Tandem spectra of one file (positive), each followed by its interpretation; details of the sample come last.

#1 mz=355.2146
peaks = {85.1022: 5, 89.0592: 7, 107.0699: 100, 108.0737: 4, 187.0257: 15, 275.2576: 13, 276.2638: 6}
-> Fragment formulas: 275.2576 C16H35O3+, 107.0699 C4H11O3+, 89.0592 C4H9O2+, 85.1022 C6H13+. Likely 2-(2-dodecoxyethoxy)ethyl hydrogen sulfate, CCCCCCCCCCCCOCCOCCOS(=O)(=O)O or a close isomer (C16H34O6S, [M+H]+). Class: Organic sulfuric acids and derivatives. Estimated probability 0.76. Elutes at 358 s.
Possible structures for C16H34O6S [M+H]+ (probability): 2-(2-dodecoxyethoxy)ethyl hydrogen sulfate, CCCCCCCCCCCCOCCOCCOS(=O)(=O)O: 0.76; none of these: 0.24

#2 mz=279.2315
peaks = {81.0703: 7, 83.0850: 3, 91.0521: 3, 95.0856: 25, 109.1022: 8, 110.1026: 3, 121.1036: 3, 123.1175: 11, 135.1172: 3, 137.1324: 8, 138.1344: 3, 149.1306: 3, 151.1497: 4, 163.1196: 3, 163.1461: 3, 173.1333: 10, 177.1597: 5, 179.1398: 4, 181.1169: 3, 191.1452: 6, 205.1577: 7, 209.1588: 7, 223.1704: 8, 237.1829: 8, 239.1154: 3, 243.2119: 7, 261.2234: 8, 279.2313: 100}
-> Fragment formulas: 223.1704 C14H23O2+, 137.1324 C10H17+, 123.1175 C9H15+, 95.0856 C7H11+. Tentatively the lipid FA 18:3 (C18H30O2, [M+H]+). Estimated probability 0.56. Elutes at 355 s.

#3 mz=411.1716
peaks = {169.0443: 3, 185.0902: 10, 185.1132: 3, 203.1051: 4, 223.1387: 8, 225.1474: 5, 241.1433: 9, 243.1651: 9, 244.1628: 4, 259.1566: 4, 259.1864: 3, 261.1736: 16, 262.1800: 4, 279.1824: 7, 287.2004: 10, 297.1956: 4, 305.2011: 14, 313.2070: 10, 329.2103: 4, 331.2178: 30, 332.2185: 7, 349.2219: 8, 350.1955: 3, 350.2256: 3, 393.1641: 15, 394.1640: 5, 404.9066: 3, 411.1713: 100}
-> Mass differences fit H2O to 393.1641, SO3 to 331.2178. Elutes at 356 s.

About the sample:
Organism: Homo sapiens
Instrument: maXis
Material: facial skin swab
Extract: ethanol-water 1:1
Method: C18 reverse phase, ESI positive, maXis
Clinical group: healthy
Dataset: Shiseido skin samples
